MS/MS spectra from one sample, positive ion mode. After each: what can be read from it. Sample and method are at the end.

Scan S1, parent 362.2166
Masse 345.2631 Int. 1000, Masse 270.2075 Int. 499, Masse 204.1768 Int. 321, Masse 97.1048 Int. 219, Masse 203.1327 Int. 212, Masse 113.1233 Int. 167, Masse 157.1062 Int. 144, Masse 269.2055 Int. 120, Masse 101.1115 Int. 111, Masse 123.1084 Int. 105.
Composition C17H32NO7+; not identified further. This scan alone may not settle the call. tR 5.3 min.

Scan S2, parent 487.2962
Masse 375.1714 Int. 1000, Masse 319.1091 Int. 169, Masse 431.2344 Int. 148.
[M+H]+ of C29H43O4P; best candidate, uncertain: CC(C)(C)c1cc2c(c(C(C)(C)C)c1)OP(=O)(O)Oc1c(cc(C(C)(C)C)cc1C(C)(C)C)C2. tR 5.5 min.
Chance of each structure for C29H43O4P [M+H]+: CC(C)(C)c1cc2c(c(C(C)(C)C)c1)OP(=O)(O)Oc1c(cc(C(C)(C)C)cc1C(C)(C)C)C2: 0.54; CC(C)(C)c1ccc2c(C(C)(C)C)c1Cc1c(C(C)(C)C)ccc(c1C(C)(C)C)OP(=O)(O)O2: 0.04; COP1(=O)Oc2c(cc(C(C)(C)C)cc2C(C)(C)C)-c2cc(C(C)(C)C)cc(C(C)(C)C)c2O1: 0.04; CC(C)(C)c1cc2c(c(C(C)(C)C)c1)Cc1c(cc(C(C)(C)C)cc1C(C)(C)C)OP(=O)(O)O2: 0.04; other: 0.34
Assigned peaks: 319.1091: C17H20O4P+; 375.1714: C21H28O4P+; 431.2344: C25H36O4P+ (loss of C4H8)

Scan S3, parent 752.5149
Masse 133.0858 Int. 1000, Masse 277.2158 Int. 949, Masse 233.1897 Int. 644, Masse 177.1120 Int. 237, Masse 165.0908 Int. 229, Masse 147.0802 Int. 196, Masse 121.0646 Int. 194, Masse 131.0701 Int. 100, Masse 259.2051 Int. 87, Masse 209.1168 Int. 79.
Tentatively CC(C)(C)CC(C)(C)c1ccc(OCCOCCOCCOCCOCCOCCOCCOCCOCCOCCOCCOCCO)cc1 or a related isomer (C38H70O13, [M+NH4]+). tR 5.6 min.
Chance of each structure for C38H70O13 [M+NH4]+: CC(C)(C)CC(C)(C)c1ccc(OCCOCCOCCOCCOCCOCCOCCOCCOCCOCCOCCOCCO)cc1: 0.42; CCCCCCCCc1ccc(OCCOCCOCCOCCOCCOCCOCCOCCOCCOCCOCCOCCO)cc1: 0.17; other: 0.41
Assigned peaks: 121.0646: C8H9O+; 131.0701: C6H11O3+; 133.0858: C6H13O3+; 147.0802: C10H11O+; 165.0908: C10H13O2+; 177.1120: C8H17O4+; 209.1168: C12H17O3+; 233.1897: C16H25O+; 259.2051: C18H27O+; 277.2158: C18H29O2+

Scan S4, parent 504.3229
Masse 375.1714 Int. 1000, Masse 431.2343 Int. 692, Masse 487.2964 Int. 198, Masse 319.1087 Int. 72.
Tentative composition C29H47NO4P+. tR 5.6 min.
Chance of each structure for C29H43O4P [M+NH4]+: CC(C)(C)c1cc2c(c(C(C)(C)C)c1)OP(=O)(O)Oc1c(cc(C(C)(C)C)cc1C(C)(C)C)C2: 0.47; other: 0.53
Assigned peaks: 319.1087: C17H20O4P+; 375.1714: C21H28O4P+; 431.2343: C25H36O4P+ (loss of C4H11N); 487.2964: C29H44O4P+ (loss of NH3)

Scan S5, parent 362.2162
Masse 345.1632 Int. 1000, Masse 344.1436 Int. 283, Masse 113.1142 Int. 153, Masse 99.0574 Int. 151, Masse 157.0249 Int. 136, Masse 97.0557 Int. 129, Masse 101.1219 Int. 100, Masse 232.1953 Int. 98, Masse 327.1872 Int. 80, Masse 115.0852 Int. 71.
Composition C17H32NO7+; not identified further. This scan alone may not settle the call. tR 5.8 min.

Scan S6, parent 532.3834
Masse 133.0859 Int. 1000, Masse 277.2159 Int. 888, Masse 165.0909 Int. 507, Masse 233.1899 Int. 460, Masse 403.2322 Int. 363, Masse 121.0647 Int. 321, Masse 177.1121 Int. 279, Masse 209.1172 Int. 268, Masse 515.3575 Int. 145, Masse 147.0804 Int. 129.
Likely CC(C)(C)CC(C)(C)c1ccc(OCCOCCOCCOCCOCCOCCOCCO)cc1 (C28H50O8, [M+NH4]+). tR 6.0 min.
Chance of each structure for C28H50O8 [M+NH4]+: CC(C)(C)CC(C)(C)c1ccc(OCCOCCOCCOCCOCCOCCOCCO)cc1: 0.73; other: 0.27
Assigned peaks: 121.0647: C8H9O+; 147.0804: C10H11O+; 165.0909: C10H13O2+; 209.1172: C12H17O3+; 233.1899: C16H25O+ from *CCOc1ccc(C(C)(C)CC(C)(C)C)cc1; 277.2159: C18H29O2+ from *CCOCCOc1ccc(C(C)(C)CC(C)(C)C)cc1; 403.2322: C20H35O8+ from *c1ccc(OCCOCCOCCOCCOCCOCCOCCO)cc1; 515.3575: C28H51O8+ (loss of NH3)

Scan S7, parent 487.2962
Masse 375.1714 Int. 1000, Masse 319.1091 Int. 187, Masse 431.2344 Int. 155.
[M+H]+ of C29H43O4P; best candidate, uncertain: CC(C)(C)c1cc2c(c(C(C)(C)C)c1)OP(=O)(O)Oc1c(cc(C(C)(C)C)cc1C(C)(C)C)C2. tR 6.0 min.
Chance of each structure for C29H43O4P [M+H]+: CC(C)(C)c1cc2c(c(C(C)(C)C)c1)OP(=O)(O)Oc1c(cc(C(C)(C)C)cc1C(C)(C)C)C2: 0.54; CC(C)(C)c1ccc2c(C(C)(C)C)c1Cc1c(C(C)(C)C)ccc(c1C(C)(C)C)OP(=O)(O)O2: 0.04; COP1(=O)Oc2c(cc(C(C)(C)C)cc2C(C)(C)C)-c2cc(C(C)(C)C)cc(C(C)(C)C)c2O1: 0.04; CC(C)(C)c1cc2c(c(C(C)(C)C)c1)Cc1c(cc(C(C)(C)C)cc1C(C)(C)C)OP(=O)(O)O2: 0.04; other: 0.34
Assigned peaks: 319.1091: C17H20O4P+; 375.1714: C21H28O4P+; 431.2344: C25H36O4P+ (loss of C4H8)

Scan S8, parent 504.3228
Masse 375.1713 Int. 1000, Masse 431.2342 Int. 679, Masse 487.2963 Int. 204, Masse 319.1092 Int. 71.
Tentative composition C29H47NO4P+. tR 6.0 min.
Chance of each structure for C29H43O4P [M+NH4]+: CC(C)(C)c1cc2c(c(C(C)(C)C)c1)OP(=O)(O)Oc1c(cc(C(C)(C)C)cc1C(C)(C)C)C2: 0.47; other: 0.53
Assigned peaks: 319.1092: C17H20O4P+; 375.1713: C21H28O4P+; 431.2342: C25H36O4P+ (loss of C4H11N); 487.2963: C29H44O4P+ (loss of NH3)

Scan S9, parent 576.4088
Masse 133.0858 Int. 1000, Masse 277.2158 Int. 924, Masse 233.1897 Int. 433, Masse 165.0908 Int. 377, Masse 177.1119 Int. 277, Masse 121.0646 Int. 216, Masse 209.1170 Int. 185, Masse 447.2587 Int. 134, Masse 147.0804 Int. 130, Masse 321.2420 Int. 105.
[M+NH4]+ of C30H54O9; best candidate, uncertain: Anapoe-X-114, CC(C)(C)CC(C)(C)c1ccc(OCCOCCOCCOCCOCCOCCOCCOCCO)cc1. Class: Benzene and substituted derivatives. tR 6.0 min.
Chance of each structure for C30H54O9 [M+NH4]+: Anapoe-X-114, CC(C)(C)CC(C)(C)c1ccc(OCCOCCOCCOCCOCCOCCOCCOCCO)cc1: 0.61; other: 0.39
Assigned peaks: 121.0646: C8H9O+; 133.0858: C6H13O3+; 147.0804: C10H11O+; 165.0908: C10H13O2+; 177.1119: C8H17O4+; 209.1170: C12H17O3+; 233.1897: C16H25O+; 277.2158: C18H29O2+; 447.2587: C22H39O9+

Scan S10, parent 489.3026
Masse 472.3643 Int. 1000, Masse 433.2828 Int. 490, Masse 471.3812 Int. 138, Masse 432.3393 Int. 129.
Tentative composition C29H44O4P+. What was isolated is the M+2 isotope of that ion. tR 6.1 min.

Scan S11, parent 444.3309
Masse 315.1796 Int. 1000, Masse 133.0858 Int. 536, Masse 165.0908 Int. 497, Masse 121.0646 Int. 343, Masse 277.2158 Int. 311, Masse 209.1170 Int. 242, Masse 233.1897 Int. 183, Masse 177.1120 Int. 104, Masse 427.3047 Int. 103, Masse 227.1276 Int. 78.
Likely CC(C)(C)CC(C)(C)c1ccc(OCCOCCOCCOCCOCCO)cc1 (C24H42O6, [M+NH4]+). tR 6.2 min.
Chance of each structure for C24H42O6 [M+NH4]+: CC(C)(C)CC(C)(C)c1ccc(OCCOCCOCCOCCOCCO)cc1: 0.71; CCCCCC(C)(C)c1ccc(OCCOCCOCCOCCOCCO)cc1: 0.04; other: 0.25
Assigned peaks: 121.0646: C8H9O+; 165.0908: C10H13O2+; 209.1170: C12H17O3+; 227.1276: C12H19O4+; 233.1897: C16H25O+ from *CCOc1ccc(C(C)(C)CC(C)(C)C)cc1; 315.1796: C16H27O6+ from *c1ccc(OCCOCCOCCOCCOCCO)cc1; 427.3047: C24H43O6+ (loss of NH3)

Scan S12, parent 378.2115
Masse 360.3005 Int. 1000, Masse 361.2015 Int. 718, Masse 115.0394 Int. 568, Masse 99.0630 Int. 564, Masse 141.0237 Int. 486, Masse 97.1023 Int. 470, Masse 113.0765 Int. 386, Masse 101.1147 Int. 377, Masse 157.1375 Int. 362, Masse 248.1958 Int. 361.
Low-mass fragments fit 115.0394 C5H7O3+. No formula scored well. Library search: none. tR 6.2 min.

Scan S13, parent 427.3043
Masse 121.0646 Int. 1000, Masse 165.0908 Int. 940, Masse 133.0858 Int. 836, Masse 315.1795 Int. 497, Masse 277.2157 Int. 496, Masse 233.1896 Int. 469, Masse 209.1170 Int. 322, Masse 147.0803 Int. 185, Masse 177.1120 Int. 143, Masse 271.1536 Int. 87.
[M+H]+ of C24H42O6; best candidate, uncertain: CC(C)(C)CC(C)(C)c1ccc(OCCOCCOCCOCCOCCO)cc1. tR 6.2 min.
Chance of each structure for C24H42O6 [M+H]+: CC(C)(C)CC(C)(C)c1ccc(OCCOCCOCCOCCOCCO)cc1: 0.69; CCCCCC(C)(C)c1ccc(OCCOCCOCCOCCOCCO)cc1: 0.04; other: 0.27
Assigned peaks: 121.0646: C8H9O+; 147.0803: C10H11O+; 165.0908: C10H13O2+; 209.1170: C12H17O3+; 233.1896: C16H25O+; 271.1536: C14H23O5+; 277.2157: C18H29O2+; 315.1795: C16H27O6+

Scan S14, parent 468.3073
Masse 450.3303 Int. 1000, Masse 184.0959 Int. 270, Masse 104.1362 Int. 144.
Tentative composition C22H47NO7P+. Some main peaks are unassigned, so the spectrum may be mixed. tR 6.3 min.

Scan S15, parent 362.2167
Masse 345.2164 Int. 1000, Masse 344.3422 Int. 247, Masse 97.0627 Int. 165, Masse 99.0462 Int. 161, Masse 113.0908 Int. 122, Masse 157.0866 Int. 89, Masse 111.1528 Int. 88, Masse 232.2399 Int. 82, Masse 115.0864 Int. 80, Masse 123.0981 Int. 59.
Composition C17H32NO7+; not identified further. This scan alone may not settle the call. tR 6.3 min.

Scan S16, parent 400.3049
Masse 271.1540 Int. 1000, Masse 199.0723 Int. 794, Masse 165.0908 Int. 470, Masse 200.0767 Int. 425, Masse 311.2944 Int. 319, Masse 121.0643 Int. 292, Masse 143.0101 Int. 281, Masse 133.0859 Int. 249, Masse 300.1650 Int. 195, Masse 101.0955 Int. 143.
[M+NH4]+ of C22H38O5; best candidate, uncertain: Triton X-45(n=4), CC(C)(C)CC(C)(C)c1ccc(OCCOCCOCCOCCO)cc1. Class: Benzene and substituted derivatives. tR 6.3 min.
Chance of each structure for C22H38O5 [M+NH4]+: Triton X-45(n=4), CC(C)(C)CC(C)(C)c1ccc(OCCOCCOCCOCCO)cc1: 0.70; other: 0.30
Assigned peaks: 101.0955: C6H13O+; 121.0643: C8H9O+; 165.0908: C10H13O2+; 271.1540: C14H23O5+; 311.2944: C20H39O2+ (loss of C2H3NO3)

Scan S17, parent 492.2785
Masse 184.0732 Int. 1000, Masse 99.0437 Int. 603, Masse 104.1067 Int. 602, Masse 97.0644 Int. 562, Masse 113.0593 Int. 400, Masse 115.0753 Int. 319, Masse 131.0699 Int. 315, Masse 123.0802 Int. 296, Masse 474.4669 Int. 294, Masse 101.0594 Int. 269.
Low-mass fragments fit 131.0699 C6H11O3+, 123.0802 C8H11O+, 115.0753 C6H11O2+, 104.1067 C5H14NO+, 101.0594 C5H9O2+. No formula scored well. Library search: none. tR 6.4 min.

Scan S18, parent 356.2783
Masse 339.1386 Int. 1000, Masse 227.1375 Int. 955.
Composition C20H38NO4+; not identified further. This scan alone may not settle the call. Some main peaks are unassigned, so the spectrum may be mixed. tR 6.5 min.

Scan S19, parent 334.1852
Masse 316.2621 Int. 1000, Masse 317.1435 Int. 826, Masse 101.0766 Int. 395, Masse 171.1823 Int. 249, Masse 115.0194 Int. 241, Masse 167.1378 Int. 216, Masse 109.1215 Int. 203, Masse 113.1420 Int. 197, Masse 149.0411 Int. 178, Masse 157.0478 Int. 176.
Composition C15H28NO7+; not identified further. This scan alone may not settle the call. tR 6.5 min.

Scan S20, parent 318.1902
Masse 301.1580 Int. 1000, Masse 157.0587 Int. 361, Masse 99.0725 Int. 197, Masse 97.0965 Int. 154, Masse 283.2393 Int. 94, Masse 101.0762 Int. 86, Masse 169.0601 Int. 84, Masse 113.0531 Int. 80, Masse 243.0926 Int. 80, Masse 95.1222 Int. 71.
Composition C15H28NO6+; not identified further. This scan alone may not settle the call. Some main peaks are unassigned, so the spectrum may be mixed. tR 6.5 min.

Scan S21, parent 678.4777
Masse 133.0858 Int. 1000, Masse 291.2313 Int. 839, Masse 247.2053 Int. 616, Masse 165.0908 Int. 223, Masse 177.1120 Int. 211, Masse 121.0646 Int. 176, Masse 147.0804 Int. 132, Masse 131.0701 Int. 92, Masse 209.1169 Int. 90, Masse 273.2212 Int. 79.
Tentatively CCCCCCCCCc1ccc(OCCOCCOCCOCCOCCOCCOCCOCCOCCOCCO)cc1 or a related isomer (C35H64O11, [M+NH4]+). tR 6.5 min.
Chance of each structure for C35H64O11 [M+NH4]+: CCCCCCCCCc1ccc(OCCOCCOCCOCCOCCOCCOCCOCCOCCOCCO)cc1: 0.34; CC(C)CC(C)CC(C)c1ccc(OCCOCCOCCOCCOCCOCCOCCOCCOCCOCCO)cc1: 0.06; CCC(C)CCC(CC)c1ccc(OCCOCCOCCOCCOCCOCCOCCOCCOCCOCCO)cc1: 0.06; CCCCCCC(C)(C)c1ccc(OCCOCCOCCOCCOCCOCCOCCOCCOCCOCCO)cc1: 0.04; CC(C)CCCCCCc1ccc(OCCOCCOCCOCCOCCOCCOCCOCCOCCOCCO)cc1: 0.03; other: 0.47
Assigned peaks: 121.0646: C8H9O+; 131.0701: C6H11O3+; 133.0858: C6H13O3+; 147.0804: C10H11O+; 165.0908: C10H13O2+; 177.1120: C8H17O4+; 209.1169: C12H17O3+; 247.2053: C17H27O+; 273.2212: C19H29O+; 291.2313: C19H31O2+

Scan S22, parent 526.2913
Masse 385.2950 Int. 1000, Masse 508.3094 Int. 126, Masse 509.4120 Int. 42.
Composition C30H36N7O2+; not identified further. This scan alone may not settle the call. Some main peaks are unassigned, so the spectrum may be mixed. tR 6.6 min.

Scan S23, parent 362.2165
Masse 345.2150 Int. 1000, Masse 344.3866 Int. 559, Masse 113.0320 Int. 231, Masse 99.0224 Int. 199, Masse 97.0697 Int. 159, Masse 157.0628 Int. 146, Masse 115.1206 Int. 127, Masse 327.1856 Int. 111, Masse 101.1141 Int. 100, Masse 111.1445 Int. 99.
Composition C17H32NO7+; not identified further. This scan alone may not settle the call. tR 6.7 min.

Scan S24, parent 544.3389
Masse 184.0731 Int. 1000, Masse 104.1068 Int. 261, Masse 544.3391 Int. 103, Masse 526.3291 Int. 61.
Probably LPC 20:4, C28H50NO7P, as [M+H]+. tR 6.7 min.
Assigned peaks: 104.1068: C5H14NO+; 184.0731: C5H15NO4P+; 526.3291: C28H49NO6P+ (loss of H2O); 544.3391: C28H51NO7P+ (precursor)

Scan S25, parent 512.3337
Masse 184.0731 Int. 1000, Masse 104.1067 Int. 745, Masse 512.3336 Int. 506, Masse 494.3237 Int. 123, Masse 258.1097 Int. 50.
A weak lead: LPC 16:0;O, C24H50NO8P, [M+H]+. tR 6.7 min.
Assigned peaks: 104.1067: C5H14NO+; 184.0731: C5H15NO4P+; 258.1097: C8H21NO6P+; 494.3237: C24H49NO7P+ (loss of H2O); 512.3336: C24H51NO8P+ (precursor)

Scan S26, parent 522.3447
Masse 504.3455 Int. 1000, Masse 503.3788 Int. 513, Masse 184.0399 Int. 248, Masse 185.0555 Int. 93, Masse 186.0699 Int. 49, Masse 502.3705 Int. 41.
Composition C26H51NO7P+; not identified further. What was isolated is the M+2 isotope of that ion. tR 6.9 min.

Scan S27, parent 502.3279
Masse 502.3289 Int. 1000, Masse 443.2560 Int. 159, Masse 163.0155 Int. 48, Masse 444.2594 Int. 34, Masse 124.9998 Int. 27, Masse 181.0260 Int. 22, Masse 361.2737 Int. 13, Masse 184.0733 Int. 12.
Tentative composition C26H49NO6P+. tR 6.9 min.
Assigned peaks: 124.9998: C2H6O4P+; 163.0155: C5H8O4P+; 181.0260: C5H10O5P+; 184.0733: C5H15NO4P+; 361.2737: C23H37O3+; 443.2560: C23H40O6P+ (loss of C3H9N); 502.3289: C26H49NO6P+ (precursor)

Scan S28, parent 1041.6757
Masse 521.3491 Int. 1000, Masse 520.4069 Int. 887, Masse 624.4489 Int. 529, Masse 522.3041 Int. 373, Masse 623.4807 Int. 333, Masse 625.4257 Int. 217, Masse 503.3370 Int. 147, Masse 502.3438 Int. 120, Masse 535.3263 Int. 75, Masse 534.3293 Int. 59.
Tentative composition C52H101N2O14P2+. What was isolated is the M+2 isotope of that ion. tR 6.9 min.

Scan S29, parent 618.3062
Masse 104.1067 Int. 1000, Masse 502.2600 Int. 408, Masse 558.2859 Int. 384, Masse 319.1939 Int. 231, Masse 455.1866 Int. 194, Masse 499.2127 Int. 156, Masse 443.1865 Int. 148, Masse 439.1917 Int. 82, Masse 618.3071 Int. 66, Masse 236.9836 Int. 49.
Mass differences fit C2H4O2 to 558.2859. Low-mass fragments fit 104.1067 C5H14NO+. No formula scored well. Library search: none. tR 6.9 min.

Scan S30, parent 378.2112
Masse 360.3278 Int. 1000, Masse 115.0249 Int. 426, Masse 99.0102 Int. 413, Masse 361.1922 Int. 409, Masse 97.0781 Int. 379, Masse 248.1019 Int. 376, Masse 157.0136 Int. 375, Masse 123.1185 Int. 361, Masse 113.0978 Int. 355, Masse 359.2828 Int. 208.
Tentative composition C17H32NO8+. This scan alone may not settle the call. tR 7.0 min.

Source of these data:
MS platform: LTQ Velos ETD
Run type: pooled QC
Method: LC-MS/MS lipidomics positive mode
Title: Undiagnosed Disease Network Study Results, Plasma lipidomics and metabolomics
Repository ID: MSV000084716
